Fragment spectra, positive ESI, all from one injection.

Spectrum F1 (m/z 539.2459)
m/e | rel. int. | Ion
55.018 | 142 | C3H3O+
79.054 | 187 | C6H7+
81.070 | 237 | C6H9+
89.060 | 475 | C4H9O2+
99.044 | 1465 | C5H7O2+
107.086 | 128 | C8H11+
109.101 | 243 | C8H13+
135.079 | 133 | C7H12NaO+
149.096 | 138 | C10H13O+
308.295 | 1335 | 
368.317 | 446 | 
467.226 | 526 | 
481.263 | 455 | 
539.247 | 9999 | C25H40NaO11+ (precursor)
Interpretation: Likely formula C25H40O11 ([M+Na]+, ion C25H40NaO11+). Another ion of the same compound would help confirm this. (p = 0.78). Retention time: 4.1 min.

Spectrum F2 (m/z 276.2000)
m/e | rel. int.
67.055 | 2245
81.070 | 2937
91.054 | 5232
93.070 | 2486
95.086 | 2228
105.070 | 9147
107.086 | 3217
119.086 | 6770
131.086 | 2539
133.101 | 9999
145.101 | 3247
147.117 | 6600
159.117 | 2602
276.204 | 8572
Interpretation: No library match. Tentative formulas, best first: C14H30NO2S+ 0.32. Small ions: 67.055 C5H7+. Retention time: 3.8 min.

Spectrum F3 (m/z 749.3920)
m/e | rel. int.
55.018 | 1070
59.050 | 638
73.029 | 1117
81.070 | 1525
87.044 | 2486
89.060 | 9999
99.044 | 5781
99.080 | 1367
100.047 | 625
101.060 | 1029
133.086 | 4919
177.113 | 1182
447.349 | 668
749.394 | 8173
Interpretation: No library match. Tentative formulas, best first: C36H61O16+ 0.18. Small ions: 101.060 C5H9O2+, 99.080 C6H11O+, 99.044 C5H7O2+, 89.060 C4H9O2+, 87.044 C4H7O2+, 81.070 C6H9+, 73.029 C3H5O2+, 59.050 C3H7O+, 55.018 C3H3O+. Commonly read as 89.060 (polyethylene glycol unit), though other structures fit. Retention time: 3.4 min.

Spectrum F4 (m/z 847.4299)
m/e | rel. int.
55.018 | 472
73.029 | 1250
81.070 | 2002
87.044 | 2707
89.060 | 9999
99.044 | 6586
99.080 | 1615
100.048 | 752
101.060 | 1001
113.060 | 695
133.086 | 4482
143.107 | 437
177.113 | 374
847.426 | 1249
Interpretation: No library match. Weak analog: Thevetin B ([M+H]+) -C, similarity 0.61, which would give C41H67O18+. No formula scored well. Small ions: 113.060 C6H9O2+, 101.060 C5H9O2+, 99.080 C6H11O+, 99.044 C5H7O2+, 89.060 C4H9O2+, 87.044 C4H7O2+, 81.070 C6H9+, 73.029 C3H5O2+. Commonly read as 89.060 (polyethylene glycol unit), though other structures fit. Retention time: 4.0 min.

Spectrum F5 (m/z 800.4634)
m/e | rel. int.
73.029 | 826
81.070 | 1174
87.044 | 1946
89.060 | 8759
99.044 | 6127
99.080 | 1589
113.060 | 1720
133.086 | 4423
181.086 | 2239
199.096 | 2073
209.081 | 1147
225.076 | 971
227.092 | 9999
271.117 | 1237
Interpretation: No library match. No formula scored well. Small ions: 113.060 C6H9O2+, 99.080 C6H11O+, 99.044 C5H7O2+, 89.060 C4H9O2+, 87.044 C4H7O2+, 81.070 C6H9+, 73.029 C3H5O2+. Commonly read as 89.060 (polyethylene glycol unit), though other structures fit. Retention time: 3.6 min.

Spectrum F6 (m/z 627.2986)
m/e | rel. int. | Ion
55.018 | 801 | C3H3O+
73.029 | 323 | C3H5O2+
81.070 | 904 | C6H9+
87.044 | 859 | C4H7O2+
89.060 | 2988 | C4H9O2+
99.044 | 3918 | C5H7O2+
99.080 | 718 | C6H11O+
109.101 | 303 | C8H13+
113.059 | 313 | C6H9O2+
133.086 | 1865 | 
233.191 | 721 | C16H25O+
337.103 | 986 | 
555.279 | 361 | 
627.299 | 9999 | C29H48NaO13+ (precursor)
Interpretation: Likely formula C29H48O13 ([M+Na]+, ion C29H48NaO13+). This scan alone may not settle the call. (p = 0.86). Retention time: 4.0 min.

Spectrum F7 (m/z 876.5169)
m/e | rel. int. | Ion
55.018 | 735 | C3H3O+
81.070 | 227 | 
87.044 | 485 | C4H7O2+
89.060 | 2246 | C4H9O2+
99.044 | 9999 | C5H7O2+
99.080 | 377 | 
133.086 | 1476 | 
143.070 | 475 | C7H11O3+
177.112 | 369 | 
231.123 | 245 | 
Interpretation: Tentative composition C40H78NO19+. (p = 0.66). Retention time: 3.4 min.

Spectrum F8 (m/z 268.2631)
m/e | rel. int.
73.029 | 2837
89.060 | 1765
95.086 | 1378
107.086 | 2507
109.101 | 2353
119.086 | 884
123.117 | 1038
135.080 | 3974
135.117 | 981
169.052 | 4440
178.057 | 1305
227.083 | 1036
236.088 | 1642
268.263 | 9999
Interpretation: The ion is C17H34NO+. This scan alone may not settle the call. Retention time: 3.8 min.

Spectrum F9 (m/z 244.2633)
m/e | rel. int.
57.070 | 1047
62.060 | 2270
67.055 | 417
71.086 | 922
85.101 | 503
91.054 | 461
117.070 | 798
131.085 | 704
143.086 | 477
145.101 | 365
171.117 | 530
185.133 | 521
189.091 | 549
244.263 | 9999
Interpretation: Tentative composition C15H34NO+. Retention time: 3.6 min.

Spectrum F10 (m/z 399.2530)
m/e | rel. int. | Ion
67.055 | 668 | C5H7+
73.029 | 2363 | C3H5O2+
89.060 | 2409 | 
95.049 | 779 | C6H7O+
109.101 | 9999 | C8H13+
119.086 | 658 | C9H11+
133.086 | 1088 | 
147.081 | 607 | C10H11O+
159.080 | 582 | C11H11O+
173.096 | 1172 | C12H13O+
201.127 | 944 | C14H17O+
211.112 | 554 | C15H15O+
229.122 | 927 | C15H17O2+
381.242 | 425 | C25H33O3+
Interpretation: Tentatively Apo-12a(2)-fucoxanthinal, CC(C=O)=CC=CC=C(C)C=CC=C(C)C(=O)CC12OC1(C)CC(O)CC2(C)C or a related isomer (C25H34O4, [M+H]+). (p = 0.50). Retention time: 4.1 min.
Structure candidates for C25H34O4 [M+H]+, most likely first: Apo-12a(2)-fucoxanthinal, CC(C=O)=CC=CC=C(C)C=CC=C(C)C(=O)CC12OC1(C)CC(O)CC2(C)C 0.26 | CC(C=O)=CC=CC=C(C)C=CC=C(C)C(O)=CC(=O)C1(C)CC(O)CC1(C)C 0.12 | other 0.62

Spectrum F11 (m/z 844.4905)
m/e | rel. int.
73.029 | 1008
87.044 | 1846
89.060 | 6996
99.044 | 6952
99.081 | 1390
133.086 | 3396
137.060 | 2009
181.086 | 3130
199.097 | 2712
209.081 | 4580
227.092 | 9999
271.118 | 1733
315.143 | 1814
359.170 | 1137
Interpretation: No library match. No formula scored well. Small ions: 99.081 C6H11O+, 99.044 C5H7O2+, 89.060 C4H9O2+, 87.044 C4H7O2+, 73.029 C3H5O2+. Commonly read as 89.060 (polyethylene glycol unit), though other structures fit. Retention time: 3.6 min.

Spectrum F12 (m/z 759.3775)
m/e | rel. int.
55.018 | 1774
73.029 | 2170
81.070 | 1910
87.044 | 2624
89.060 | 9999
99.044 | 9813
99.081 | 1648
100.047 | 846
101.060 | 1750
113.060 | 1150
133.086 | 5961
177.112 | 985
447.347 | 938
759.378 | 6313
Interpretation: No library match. Tentative formulas, best first: C37H59O16+ 0.69. The first would be C37H58O16 as [M+H]+. If C37H59O16+: assigned ions: 447.347 C28H47O4+, 177.112 C8H17O4+, 113.060 C6H9O2+, 101.060 C5H9O2+, 99.081 C6H11O+, 99.044 C5H7O2+, 89.060 C4H9O2+, 87.044 C4H7O2+, 81.070 C6H9+, 73.029 C3H5O2+, 55.018 C3H3O+. Retention time: 4.0 min.

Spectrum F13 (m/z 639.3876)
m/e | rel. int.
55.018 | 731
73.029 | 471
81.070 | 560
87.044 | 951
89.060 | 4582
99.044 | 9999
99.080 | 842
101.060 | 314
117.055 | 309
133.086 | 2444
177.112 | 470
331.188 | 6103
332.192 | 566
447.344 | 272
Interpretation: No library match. No formula scored well. Small ions: 99.080 C6H11O+, 99.044 C5H7O2+, 89.060 C4H9O2+, 87.044 C4H7O2+, 81.070 C6H9+, 55.018 C3H3O+. Commonly read as 89.060 (polyethylene glycol unit), though other structures fit. Retention time: 3.5 min.

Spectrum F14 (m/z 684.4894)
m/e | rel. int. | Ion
83.086 | 1304 | C6H11+
89.060 | 9999 | C4H9O2+
93.070 | 1232 | C7H9+
99.044 | 1388 | C5H7O2+
107.086 | 2093 | C8H11+
121.101 | 2001 | C9H13+
133.086 | 6674 | 
135.117 | 8476 | C10H15+
177.112 | 1854 | C8H17O4+
191.180 | 1996 | C14H23+
239.149 | 1134 | C10H23O6+
283.175 | 1337 | C12H27O7+
327.201 | 954 | C14H31O8+
415.254 | 1082 | C18H39O10+
Interpretation: Tentative composition C34H70NO12+. (p = 0.70). Retention time: 4.0 min.
Structure candidates for C34H66O12 [M+NH4]+, most likely first: CC(C)CC(C)(C#CC(C)(CC(C)C)OCCOCCOCCOCCOCCO)OCCOCCOCCOCCOCCO 0.38 | other 0.62

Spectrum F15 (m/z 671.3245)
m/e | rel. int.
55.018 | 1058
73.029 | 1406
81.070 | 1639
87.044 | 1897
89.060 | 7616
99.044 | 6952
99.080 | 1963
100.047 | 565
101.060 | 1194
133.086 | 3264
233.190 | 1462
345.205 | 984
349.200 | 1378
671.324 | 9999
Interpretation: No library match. Tentative formulas, best first: C33H51O14+ 0.33; C28H51N2O16+ 0.13; C26H56O17P+ 0.09. Small ions: 101.060 C5H9O2+, 99.044 C5H7O2+, 89.060 C4H9O2+, 87.044 C4H7O2+, 81.070 C6H9+, 73.029 C3H5O2+, 55.018 C3H3O+. Commonly read as 89.060 (polyethylene glycol unit), though other structures fit. Retention time: 4.0 min.

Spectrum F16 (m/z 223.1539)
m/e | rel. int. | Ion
73.029 | 7104 | C3H5O2+
73.065 | 5410 | C4H9O+
89.060 | 9999 | C4H9O2+
113.964 | 887 | 
117.091 | 4580 | C6H13O2+
133.086 | 2951 | 
141.959 | 699 | 
145.101 | 722 | 
149.024 | 702 | 
155.975 | 783 | 
159.969 | 646 | 
163.112 | 2695 | 
195.123 | 726 | C8H19O5+
200.973 | 643 | 
Interpretation: Tentatively 3,6,9,12-Tetraoxatetradecan-1-ol, CCOCCOCCOCCOCCO (C10H22O5, [M+H]+). This scan alone may not settle the call. (p = 0.65). Retention time: 3.8 min.
Structure candidates for C10H22O5 [M+H]+, most likely first: 3,6,9,12-Tetraoxatetradecan-1-ol, CCOCCOCCOCCOCCO 0.65 | other 0.35

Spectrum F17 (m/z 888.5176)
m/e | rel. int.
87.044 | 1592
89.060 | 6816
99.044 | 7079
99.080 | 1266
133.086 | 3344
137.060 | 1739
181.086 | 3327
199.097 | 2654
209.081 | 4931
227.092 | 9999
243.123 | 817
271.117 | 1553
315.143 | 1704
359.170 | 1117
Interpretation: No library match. No formula scored well. Small ions: 99.080 C6H11O+, 99.044 C5H7O2+, 89.060 C4H9O2+, 87.044 C4H7O2+. Commonly read as 89.060 (polyethylene glycol unit), though other structures fit. Retention time: 3.6 min.

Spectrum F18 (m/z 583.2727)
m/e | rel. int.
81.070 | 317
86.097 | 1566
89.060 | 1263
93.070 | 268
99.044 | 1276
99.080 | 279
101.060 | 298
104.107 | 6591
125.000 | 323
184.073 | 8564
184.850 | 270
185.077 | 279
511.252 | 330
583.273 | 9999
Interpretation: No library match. No formula scored well. Small ions: 104.107 C5H14NO+, 99.044 C5H7O2+, 89.060 C4H9O2+, 86.097 C5H12N+. Commonly read as 104.107 (choline), though other structures fit. Retention time: 4.2 min.

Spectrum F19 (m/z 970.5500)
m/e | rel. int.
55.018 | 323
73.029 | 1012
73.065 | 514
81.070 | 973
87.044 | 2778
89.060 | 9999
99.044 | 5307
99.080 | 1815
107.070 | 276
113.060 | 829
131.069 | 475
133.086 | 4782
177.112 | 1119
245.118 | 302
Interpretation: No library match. No formula scored well. Small ions: 99.080 C6H11O+, 99.044 C5H7O2+, 89.060 C4H9O2+, 87.044 C4H7O2+, 81.070 C6H9+, 73.065 C4H9O+, 73.029 C3H5O2+. Commonly read as 89.060 (polyethylene glycol unit), though other structures fit. Retention time: 3.8 min.

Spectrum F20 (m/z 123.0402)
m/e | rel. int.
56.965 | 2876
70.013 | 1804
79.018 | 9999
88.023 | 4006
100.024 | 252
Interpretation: Likely magnesium adduct ion: MgC4H7N2O+. (p = 0.75). Retention time: 3.9 min.

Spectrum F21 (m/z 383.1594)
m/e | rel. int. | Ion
59.061 | 3383 | 
81.070 | 458 | C6H9+
91.054 | 819 | C7H7+
93.070 | 873 | C7H9+
105.070 | 746 | C8H9+
107.086 | 477 | C8H11+
109.065 | 522 | C7H9O+
117.070 | 487 | C9H9+
119.086 | 532 | C9H11+
147.117 | 603 | C11H15+
275.126 | 735 | C14H20NaO4+
347.183 | 6152 | C18H28NaO5+
348.186 | 475 | 
383.160 | 9999 | C18H29ClNaO5+ (precursor)
Interpretation: Tentative composition C18H29ClNaO5+. (p = 0.57). Retention time: 3.6 min.

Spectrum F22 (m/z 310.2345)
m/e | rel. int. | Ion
73.029 | 1348 | C3H5O2+
81.070 | 260 | C6H9+
89.060 | 1670 | 
91.054 | 182 | C7H7+
93.070 | 224 | C7H9+
95.085 | 264 | C7H11+
107.049 | 271 | C7H7O+
107.086 | 236 | C8H11+
109.101 | 217 | C8H13+
119.086 | 261 | C9H11+
133.086 | 867 | 
135.081 | 263 | C9H11O+
291.195 | 303 | 
310.235 | 9999 | C16H33NNaO3+ (precursor)
Interpretation: Tentative composition C16H33NNaO3+. Another ion of the same compound would help confirm this. (p = 0.90). Retention time: 3.9 min.

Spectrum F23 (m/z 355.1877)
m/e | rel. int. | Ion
67.055 | 807 | C5H7+
73.029 | 9115 | C3H5O2+
79.054 | 1072 | C6H7+
81.070 | 908 | C6H9+
89.060 | 9999 | 
91.054 | 1222 | C7H7+
93.070 | 1240 | C7H9+
105.070 | 768 | C8H9+
107.085 | 777 | C8H11+
109.065 | 976 | C7H9O+
119.086 | 779 | C9H11+
133.086 | 5336 | 
177.112 | 928 | 
355.188 | 4880 | C22H27O4+ (precursor)
Interpretation: Tentative composition C22H27O4+. (p = 0.63). Retention time: 3.6 min.

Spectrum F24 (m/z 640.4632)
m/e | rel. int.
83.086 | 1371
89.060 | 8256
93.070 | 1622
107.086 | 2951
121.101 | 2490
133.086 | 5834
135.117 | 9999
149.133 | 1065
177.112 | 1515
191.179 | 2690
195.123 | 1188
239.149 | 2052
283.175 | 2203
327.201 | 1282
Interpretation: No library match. Tentative formulas, best first: C32H66NO11+ 0.44. Small ions: 149.133 C11H17+, 135.117 C10H15+, 121.101 C9H13+, 107.086 C8H11+, 93.070 C7H9+, 89.060 C4H9O2+, 83.086 C6H11+. Commonly read as 89.060 (polyethylene glycol unit), though other structures fit. Retention time: 3.9 min.

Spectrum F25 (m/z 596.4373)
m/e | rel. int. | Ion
83.086 | 1271 | C6H11+
89.060 | 9999 | C4H9O2+
93.070 | 1097 | C7H9+
95.086 | 910 | C7H11+
99.044 | 1084 | C5H7O2+
107.086 | 2181 | C8H11+
109.101 | 1136 | C8H13+
121.101 | 2158 | C9H13+
133.086 | 7079 | 
135.117 | 7802 | C10H15+
177.112 | 1822 | C8H17O4+
191.179 | 2206 | C14H23+
239.149 | 1042 | C10H23O6+
327.201 | 5004 | C14H31O8+
Interpretation: Tentative composition C30H62NO10+. (p = 0.52). Retention time: 4.0 min.

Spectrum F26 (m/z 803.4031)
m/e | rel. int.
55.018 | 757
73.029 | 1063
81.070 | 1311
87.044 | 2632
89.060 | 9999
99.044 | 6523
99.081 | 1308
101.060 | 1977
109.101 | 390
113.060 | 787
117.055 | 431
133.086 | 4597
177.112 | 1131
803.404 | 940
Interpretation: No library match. No formula scored well. Small ions: 113.060 C6H9O2+, 101.060 C5H9O2+, 99.081 C6H11O+, 99.044 C5H7O2+, 89.060 C4H9O2+, 87.044 C4H7O2+, 81.070 C6H9+, 73.029 C3H5O2+, 55.018 C3H3O+. Commonly read as 89.060 (polyethylene glycol unit), though other structures fit. Retention time: 4.0 min.

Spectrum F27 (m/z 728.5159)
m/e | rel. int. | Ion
83.086 | 1248 | C6H11+
89.060 | 9179 | C4H9O2+
93.070 | 1765 | C7H9+
107.086 | 3049 | C8H11+
121.101 | 2600 | C9H13+
133.086 | 6406 | 
135.117 | 9999 | C10H15+
149.133 | 1048 | C11H17+
177.112 | 1933 | C8H17O4+
191.179 | 2397 | C14H23+
195.123 | 878 | C8H19O5+
239.149 | 1471 | C10H23O6+
283.175 | 1810 | C12H27O7+
327.201 | 1457 | C14H31O8+
Interpretation: Tentative composition C36H74NO13+. Another ion of the same compound would help confirm this. (p = 0.57). Retention time: 3.9 min.

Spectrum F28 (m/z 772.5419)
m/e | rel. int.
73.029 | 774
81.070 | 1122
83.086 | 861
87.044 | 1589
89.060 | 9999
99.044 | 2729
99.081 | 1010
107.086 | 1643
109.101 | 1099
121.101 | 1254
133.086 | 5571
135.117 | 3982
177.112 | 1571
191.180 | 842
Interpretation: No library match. No formula scored well. Small ions: 135.117 C10H15+, 121.101 C9H13+, 109.101 C8H13+, 107.086 C8H11+, 99.081 C6H11O+, 99.044 C5H7O2+, 89.060 C4H9O2+, 87.044 C4H7O2+, 83.086 C6H11+, 81.070 C6H9+, 73.029 C3H5O2+. Commonly read as 89.060 (polyethylene glycol unit), though other structures fit. Retention time: 4.0 min.

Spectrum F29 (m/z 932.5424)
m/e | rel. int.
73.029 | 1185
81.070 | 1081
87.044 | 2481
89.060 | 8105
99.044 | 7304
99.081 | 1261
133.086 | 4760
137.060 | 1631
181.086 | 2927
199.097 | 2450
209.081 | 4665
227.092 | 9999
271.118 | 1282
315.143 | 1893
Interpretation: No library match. No formula scored well. Small ions: 99.081 C6H11O+, 99.044 C5H7O2+, 89.060 C4H9O2+, 87.044 C4H7O2+, 81.070 C6H9+, 73.029 C3H5O2+. Commonly read as 89.060 (polyethylene glycol unit), though other structures fit. Retention time: 3.6 min.

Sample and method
Source given for the study: environmental samples
MS platform: Q Exactive
Preparation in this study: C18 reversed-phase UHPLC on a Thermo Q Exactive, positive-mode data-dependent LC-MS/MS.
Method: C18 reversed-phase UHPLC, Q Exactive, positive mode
Dataset: EMP 500 Metabolomics
